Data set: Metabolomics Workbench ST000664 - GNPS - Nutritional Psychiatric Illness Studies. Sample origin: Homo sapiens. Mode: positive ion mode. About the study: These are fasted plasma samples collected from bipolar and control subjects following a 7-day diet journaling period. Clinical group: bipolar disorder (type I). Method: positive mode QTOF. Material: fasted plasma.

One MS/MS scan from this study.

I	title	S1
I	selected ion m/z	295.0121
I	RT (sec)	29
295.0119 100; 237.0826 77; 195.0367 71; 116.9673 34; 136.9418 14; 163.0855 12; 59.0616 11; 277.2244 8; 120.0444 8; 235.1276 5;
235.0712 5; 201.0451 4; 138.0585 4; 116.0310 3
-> Likely inorganic or metal-containing ion. A better scan would help confirm this. Estimated probability 0.76.
